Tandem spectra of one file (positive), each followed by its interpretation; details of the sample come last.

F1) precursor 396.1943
236.1107:999[C13H18NOS+ (C6H12N2O3 lost)] 237.1127:122 238.1055:44[C12H16NO4+ (C7H14N2S lost)] 250.1263:781[C14H20NOS+ (C5H10N2O3 lost)] 251.1282:159 265.1349:86
Assignment: Best ion formula, uncertain: C19H30N3O4S+. Estimated probability 0.78. Eluted at 10.6 min.

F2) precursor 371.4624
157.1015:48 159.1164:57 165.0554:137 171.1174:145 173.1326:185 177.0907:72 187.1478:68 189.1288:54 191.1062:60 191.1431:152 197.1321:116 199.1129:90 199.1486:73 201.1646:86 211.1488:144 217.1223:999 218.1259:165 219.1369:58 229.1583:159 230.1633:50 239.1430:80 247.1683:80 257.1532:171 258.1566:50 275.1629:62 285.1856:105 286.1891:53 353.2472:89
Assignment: Fragments with one fitting formula: 171.1174 C13H15+, 159.1164 C12H15+. Eluted at 15.6 min.

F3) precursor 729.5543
207.2115:61[C15H27+] 285.2569:142[C21H33+] 287.2724:69[C21H35+] 302.2842:75[C21H36N+] 303.2882:42[C18H39O3+] 304.2987:245[C21H38N+] 305.3021:60 362.3047:104[C23H40NO2+] 362.3399:72[C24H44NO+] 364.3217:107[C23H42NO2+] 365.3239:56 552.5118:78[C38H66NO+ (C2H12NO6P lost)] 553.5112:56 559.5065:119 560.5114:54 570.5228:432[C38H68NO2+ (C2H10NO5P lost)] 570.5538:121 571.5236:140 571.5618:81 572.5346:68 586.5196:103[C38H68NO3+ (C2H10NO4P lost)] 588.5328:999[C38H70NO3+ (C2H8NO4P lost)] 588.5672:304 589.5372:322 590.5442:158 711.5432:46[C40H76N2O6P+ (H2O lost)] 712.5828:41
Assignment: A weak lead: PE-Cer 38:3;O3, C40H77N2O7P, [M+H]+. Estimated probability 0.83. Eluted at 17.6 min.

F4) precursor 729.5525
285.2566:152[C21H33+] 286.2660:45 302.2817:194 304.2991:272[C21H38N+] 305.3029:73 362.3027:118 362.3413:90[C24H44NO+] 363.3437:45 364.3198:194[C23H42NO2+] 365.3203:88 552.5141:92[C38H66NO+ (C2H12NO6P lost)] 553.5139:70 559.5057:186 560.5069:87 570.5228:374[C38H68NO2+ (C2H10NO5P lost)] 570.5567:224 571.5269:145 571.5614:118 572.5350:182 586.5180:68[C38H68NO3+ (C2H10NO4P lost)] 588.5325:999[C38H70NO3+ (C2H8NO4P lost)] 588.5684:508[C39H74NO2+ (CH4NO5P lost)] 589.5349:530 589.5703:223 590.5458:240 591.5514:66 668.4929:43 711.5345:80
Assignment: A weak lead: PE-Cer 38:3;O3, C40H77N2O7P, [M+H]+. Estimated probability 0.83. Eluted at 17.8 min.

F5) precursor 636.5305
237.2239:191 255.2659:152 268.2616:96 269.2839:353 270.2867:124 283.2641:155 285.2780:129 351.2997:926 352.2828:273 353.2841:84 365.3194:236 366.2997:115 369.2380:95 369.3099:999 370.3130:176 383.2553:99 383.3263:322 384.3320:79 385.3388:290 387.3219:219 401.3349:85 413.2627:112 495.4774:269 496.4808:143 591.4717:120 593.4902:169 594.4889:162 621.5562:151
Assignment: Precursor loses C3H6 to 594.4889, C2H7N to 591.4717. Eluted at 18.1 min.

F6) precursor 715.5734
287.2730:94[C21H35+] 294.2818:60 302.2804:57 304.2984:336[C21H38N+] 305.3020:108 306.3074:57 348.3251:236[C23H42NO+] 349.3286:120 350.3042:45[C22H40NO2+] 556.5423:443 557.5466:234 558.5242:76[C37H68NO2+ (C3H12NO4P lost)] 558.5469:46 559.5065:52 571.4911:89 572.5357:74 573.5399:52 574.5540:999[C38H72NO2+ (C2H8NO4P lost)] 575.5578:468 576.5368:114[C37H70NO3+ (C3H10NO3P lost)] 576.5607:120 590.5475:50[C38H72NO3+ (C2H8NO3P lost)] 654.5225:94[C38H73NO5P+ (C2H7NO lost)] 697.5635:84[C40H78N2O5P+ (H2O lost)] 713.5101:69
Assignment: A weak lead: PE-Cer 38:2;O2, C40H79N2O6P, [M+H]+. Estimated probability 0.52. Eluted at 19.3 min.

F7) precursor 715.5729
270.2782:62[C17H36NO+] 287.2712:61 304.2997:409[C21H38N+] 305.3024:96 348.3249:178[C23H42NO+] 554.4904:46 556.5434:449[C38H70NO+ (C2H10NO5P lost)] 557.5449:229 558.5533:96 559.5101:59[C37H67O3+ (C3H13N2O3P lost)] 571.4841:53[C34H68O4P+ (C6H12N2O2 lost)] 571.5034:74 572.4987:87 574.5538:999[C38H72NO2+ (C2H8NO4P lost)] 575.5581:377 576.5574:95 654.5194:90[C38H73NO5P+ (C2H7NO lost)] 655.5234:62 697.5604:58[C40H78N2O5P+ (H2O lost)]
Assignment: A weak lead: PE-Cer 38:2;O2, C40H79N2O6P, [M+H]+. Estimated probability 0.52. Eluted at 19.3 min.

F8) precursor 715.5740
285.2579:112[C21H33+] 287.2705:59[C16H35N2O2+] 302.2840:96[C21H36N+] 304.2991:537[C21H38N+] 339.2881:63[C21H39O3+] 348.2898:65[C22H38NO2+] 348.3260:304[C23H42NO+] 349.3273:90 554.4905:234 555.4961:145 556.4939:57 556.5430:505[C38H70NO+ (C2H10NO5P lost)] 557.5455:183 558.5464:58 572.5013:423[C37H66NO3+ (C3H14NO3P lost)] 573.5031:204 574.5101:89 574.5526:999[C38H72NO2+ (C2H8NO4P lost)] 575.5007:115 575.5552:365 576.5072:49 576.5629:76 607.3878:90 663.4509:67 697.5648:104[C40H78N2O5P+ (H2O lost)]
Assignment: A weak lead: PE-Cer 38:2;O2, C40H79N2O6P, [M+H]+. Estimated probability 0.51. Eluted at 19.6 min.

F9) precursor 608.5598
268.2646:44[C17H34NO+] 275.2727:111[C20H35+] 286.2721:299[C17H36NO2+] 287.2735:166[C21H35+] 288.2759:46 292.3000:49[C20H38N+] 304.2990:999[C21H38N+] 305.3011:151 322.3080:176[C21H40NO+] 324.2885:48[C20H38NO2+] 352.3228:57[C22H42NO2+] 364.3216:56[C23H42NO2+] 382.3294:157[C23H44NO3+] 572.5367:201[C38H70NO2+ (2 H2O lost)] 573.5439:101[C38H71NO2+•] 590.5486:134[C38H72NO3+ (H2O lost)]
Assignment: Probably Cer 38:2;O3, C38H73NO4, as [M+H]+. Estimated probability 0.89. Eluted at 19.9 min.

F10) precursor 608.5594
233.2279:48[C17H29+] 275.2740:45[C20H35+] 286.2745:215[C17H36NO2+] 287.2738:194[C21H35+] 288.2760:53 304.2988:999[C21H38N+] 305.3011:254 322.3087:226[C21H40NO+] 323.3154:52 352.3189:68[C22H42NO2+] 364.3187:59[C23H42NO2+] 382.3299:182[C23H44NO3+] 383.3312:47 560.5396:43[C37H70NO2+ (CH4O2 lost)] 572.5378:88[C38H70NO2+ (2 H2O lost)] 573.5422:64 590.5470:68[C38H72NO3+ (H2O lost)] 591.5538:48
Assignment: Probably Cer 38:2;O3, C38H73NO4, as [M+H]+. Estimated probability 0.89. Eluted at 19.9 min.

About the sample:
Sample origin: Sorangium cellulosum
MS platform: maXis 4G
Strain: So ceGT47
Method: auto-MS2
Extract: culture extract
Medium: H medium
Dataset: Sorangium cellulosum So ce38 and So ceGT47, various media, auto-MS2 and SPL-MS2
Tags: myxobacteria, Sorangium cellulosum, SPL-MS2
Accession: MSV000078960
